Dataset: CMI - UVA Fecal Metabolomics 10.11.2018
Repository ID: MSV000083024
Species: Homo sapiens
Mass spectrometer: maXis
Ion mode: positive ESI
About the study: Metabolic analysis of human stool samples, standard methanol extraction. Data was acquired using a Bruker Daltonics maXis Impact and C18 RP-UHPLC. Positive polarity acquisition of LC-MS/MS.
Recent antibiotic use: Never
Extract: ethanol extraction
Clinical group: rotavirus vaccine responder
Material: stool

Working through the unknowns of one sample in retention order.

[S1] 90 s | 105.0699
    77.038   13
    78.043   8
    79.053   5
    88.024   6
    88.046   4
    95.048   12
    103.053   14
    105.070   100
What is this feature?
Ion formula C8H9+; adduct and structure open. This scan alone may not settle the call.

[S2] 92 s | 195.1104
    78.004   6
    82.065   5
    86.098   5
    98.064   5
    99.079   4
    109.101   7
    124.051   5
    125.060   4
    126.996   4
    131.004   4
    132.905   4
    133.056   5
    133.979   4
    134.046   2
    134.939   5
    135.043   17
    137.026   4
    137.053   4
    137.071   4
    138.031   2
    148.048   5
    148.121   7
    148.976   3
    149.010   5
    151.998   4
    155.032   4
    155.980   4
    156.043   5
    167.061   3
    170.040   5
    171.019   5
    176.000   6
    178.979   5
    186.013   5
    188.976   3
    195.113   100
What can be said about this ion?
Low-mass fragments fit 109.101 C8H13+, 82.065 C5H8N+. No confident formula. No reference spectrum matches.

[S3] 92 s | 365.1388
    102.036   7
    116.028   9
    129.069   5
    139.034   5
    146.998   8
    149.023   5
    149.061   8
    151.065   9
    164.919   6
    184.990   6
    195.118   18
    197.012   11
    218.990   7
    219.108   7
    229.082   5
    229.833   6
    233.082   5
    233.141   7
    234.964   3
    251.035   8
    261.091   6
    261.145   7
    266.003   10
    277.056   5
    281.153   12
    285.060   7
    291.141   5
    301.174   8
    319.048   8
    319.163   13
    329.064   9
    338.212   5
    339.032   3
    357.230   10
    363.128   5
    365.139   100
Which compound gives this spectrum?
Tentative composition C20H22NaO5+. Another ion of the same compound would help confirm this.

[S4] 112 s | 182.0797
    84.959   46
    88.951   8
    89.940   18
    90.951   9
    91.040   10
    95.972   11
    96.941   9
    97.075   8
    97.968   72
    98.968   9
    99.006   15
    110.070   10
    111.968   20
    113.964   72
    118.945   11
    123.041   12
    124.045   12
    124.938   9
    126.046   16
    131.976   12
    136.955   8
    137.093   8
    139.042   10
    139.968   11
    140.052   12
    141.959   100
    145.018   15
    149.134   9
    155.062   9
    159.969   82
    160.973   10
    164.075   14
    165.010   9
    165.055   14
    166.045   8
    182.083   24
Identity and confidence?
Likely inorganic or metal-containing ion. This scan alone may not settle the call. Confidence 0.78.

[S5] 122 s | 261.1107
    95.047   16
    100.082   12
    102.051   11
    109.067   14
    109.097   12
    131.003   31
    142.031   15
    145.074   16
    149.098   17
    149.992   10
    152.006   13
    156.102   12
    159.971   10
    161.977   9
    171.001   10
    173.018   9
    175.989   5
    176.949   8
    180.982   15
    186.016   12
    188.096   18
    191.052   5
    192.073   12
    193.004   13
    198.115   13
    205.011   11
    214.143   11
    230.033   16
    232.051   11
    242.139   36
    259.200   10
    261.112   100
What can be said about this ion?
Tentative composition C13H18NaO4+. Another ion of the same compound would help confirm this. Much of the strong signal is not assigned to this ion.

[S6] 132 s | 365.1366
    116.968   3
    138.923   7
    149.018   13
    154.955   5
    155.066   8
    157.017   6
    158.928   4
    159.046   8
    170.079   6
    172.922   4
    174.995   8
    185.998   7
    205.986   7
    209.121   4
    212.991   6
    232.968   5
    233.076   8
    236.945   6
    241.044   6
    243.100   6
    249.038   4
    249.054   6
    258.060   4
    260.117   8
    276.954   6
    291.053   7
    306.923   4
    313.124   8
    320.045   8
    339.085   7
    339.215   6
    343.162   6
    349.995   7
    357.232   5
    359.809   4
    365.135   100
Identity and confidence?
Tentative composition C20H22NaO5+. Another ion of the same compound would help confirm this.

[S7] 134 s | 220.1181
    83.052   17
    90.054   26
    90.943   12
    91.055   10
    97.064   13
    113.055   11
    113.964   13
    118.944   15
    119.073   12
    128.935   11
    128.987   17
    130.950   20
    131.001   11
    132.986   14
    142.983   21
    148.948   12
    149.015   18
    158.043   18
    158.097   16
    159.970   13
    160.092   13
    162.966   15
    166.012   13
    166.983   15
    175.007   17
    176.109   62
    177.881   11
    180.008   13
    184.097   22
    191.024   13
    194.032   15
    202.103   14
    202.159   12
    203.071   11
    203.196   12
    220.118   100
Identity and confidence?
Ion formula C9H18NO5+; adduct and structure open. This scan alone may not settle the call. Much of the strong signal is not assigned to this ion.

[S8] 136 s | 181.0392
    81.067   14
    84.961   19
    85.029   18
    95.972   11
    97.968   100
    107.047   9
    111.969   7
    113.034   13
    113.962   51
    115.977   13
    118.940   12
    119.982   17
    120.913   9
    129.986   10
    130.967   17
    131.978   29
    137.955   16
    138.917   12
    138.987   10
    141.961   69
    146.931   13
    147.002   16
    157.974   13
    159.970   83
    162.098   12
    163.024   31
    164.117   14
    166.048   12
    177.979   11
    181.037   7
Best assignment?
Likely inorganic or metal-containing ion. Confidence 0.80.

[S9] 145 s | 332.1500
    77.037   1
    105.033   16 <C7H5O+>
    106.033   1
    114.099   2
    115.084   1
    123.086   1
    124.046   1
    128.108   2
    137.057   3
    141.139   1
    148.876   2
    149.061   100 <C9H9O2+>
    150.044   1
    150.066   11
    159.079   1
    174.112   1
    205.085   1
    210.078   1
    214.938   1
    218.110   1
    220.881   1
    227.065   1
    236.091   1
    247.088   1
    260.067   1
    266.250   1
    267.268   1
    289.104   1
    290.062   1
    291.084   1
    293.048   1
    295.072   1
    330.230   2
What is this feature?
Ion formula C18H22NO5+; adduct and structure open. This scan alone may not settle the call. Confidence 0.94.

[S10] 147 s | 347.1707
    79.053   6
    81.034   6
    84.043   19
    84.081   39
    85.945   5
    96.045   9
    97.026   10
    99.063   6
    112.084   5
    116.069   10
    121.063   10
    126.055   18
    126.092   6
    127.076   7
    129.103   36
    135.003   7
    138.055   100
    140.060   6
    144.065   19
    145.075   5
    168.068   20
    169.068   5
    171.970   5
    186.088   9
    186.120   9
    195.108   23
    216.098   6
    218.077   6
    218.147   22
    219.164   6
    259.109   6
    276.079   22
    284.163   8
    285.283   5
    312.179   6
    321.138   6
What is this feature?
Low-mass fragments fit 144.065 C6H10NO3+, 129.103 C6H13N2O+, 96.045 C5H6NO+, 84.081 C5H10N+, 81.034 C5H5O+. Often a marker: 84.081 (lysine or pipecolate immonium); isomers are possible. No confident formula. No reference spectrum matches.

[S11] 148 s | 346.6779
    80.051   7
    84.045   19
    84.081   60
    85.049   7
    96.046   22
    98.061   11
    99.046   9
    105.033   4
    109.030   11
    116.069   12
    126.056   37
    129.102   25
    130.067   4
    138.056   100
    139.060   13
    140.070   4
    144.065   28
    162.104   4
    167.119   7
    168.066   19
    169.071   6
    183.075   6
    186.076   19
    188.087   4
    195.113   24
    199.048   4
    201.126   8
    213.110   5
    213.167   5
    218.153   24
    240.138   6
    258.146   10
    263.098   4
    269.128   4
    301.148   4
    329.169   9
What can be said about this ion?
Low-mass fragments fit 144.065 C6H10NO3+, 138.056 C7H8NO2+, 126.056 C6H8NO2+, 109.030 C6H5O2+, 84.081 C5H10N+, 84.045 C4H6NO+, 80.051 C5H6N+. Often a marker: 84.081 (lysine or pipecolate immonium), 84.045 (glutamate or glutamine fragment); isomers are possible. No confident formula. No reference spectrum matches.

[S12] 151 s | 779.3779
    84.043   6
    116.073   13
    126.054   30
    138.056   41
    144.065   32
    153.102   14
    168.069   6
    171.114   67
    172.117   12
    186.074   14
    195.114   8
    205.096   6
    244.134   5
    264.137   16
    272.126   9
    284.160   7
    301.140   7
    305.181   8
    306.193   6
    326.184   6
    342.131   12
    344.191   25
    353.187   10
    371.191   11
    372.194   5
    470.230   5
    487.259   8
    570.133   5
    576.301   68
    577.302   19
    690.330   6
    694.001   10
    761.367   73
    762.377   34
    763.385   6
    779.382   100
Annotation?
Mass differences fit H2O to 761.367, C8H13NO5 to 576.301. Low-mass fragments fit 144.065 C6H10NO3+, 138.056 C7H8NO2+. No confident formula. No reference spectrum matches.

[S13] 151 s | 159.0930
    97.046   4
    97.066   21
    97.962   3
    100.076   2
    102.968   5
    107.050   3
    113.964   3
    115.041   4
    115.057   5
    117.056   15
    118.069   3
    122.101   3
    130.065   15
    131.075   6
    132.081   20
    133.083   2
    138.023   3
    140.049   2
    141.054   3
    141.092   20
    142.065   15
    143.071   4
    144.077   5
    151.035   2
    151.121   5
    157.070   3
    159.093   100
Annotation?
Tentative composition C10H11N2+.

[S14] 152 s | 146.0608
    84.961   1
    86.059   2
    86.097   6
    91.054   21 <C7H7+>
    92.057   2
    102.090   4
    105.033   2
    111.046   2
    113.027   2
    113.056   3
    117.058   4
    118.065   71 <C8H8N+>
    119.049   2
    119.067   5
    120.049   1
    122.021   2
    122.966   2
    127.037   2
    128.068   2
    128.108   1
    134.042   3
    134.062   2
    137.057   2
    146.061   100 <C9H8NO+ (precursor)>
Identity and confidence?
Ion formula C9H8NO+; adduct and structure open. This scan alone may not settle the call. Confidence 0.98.

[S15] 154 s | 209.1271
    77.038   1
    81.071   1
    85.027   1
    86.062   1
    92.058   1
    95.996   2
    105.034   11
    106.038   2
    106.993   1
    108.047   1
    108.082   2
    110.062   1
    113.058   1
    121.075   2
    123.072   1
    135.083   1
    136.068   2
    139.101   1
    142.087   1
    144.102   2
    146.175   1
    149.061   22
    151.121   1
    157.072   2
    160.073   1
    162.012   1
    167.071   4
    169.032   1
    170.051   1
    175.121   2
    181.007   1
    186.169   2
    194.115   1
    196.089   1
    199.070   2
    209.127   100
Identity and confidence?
Tentative composition C9H18N2NaO2+. Another ion of the same compound would help confirm this.

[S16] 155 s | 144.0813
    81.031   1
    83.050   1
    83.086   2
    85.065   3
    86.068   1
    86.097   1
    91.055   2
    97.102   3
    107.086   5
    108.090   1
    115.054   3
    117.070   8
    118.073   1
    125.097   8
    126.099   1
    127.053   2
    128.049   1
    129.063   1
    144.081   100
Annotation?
Ion formula C10H10N+; adduct and structure open.
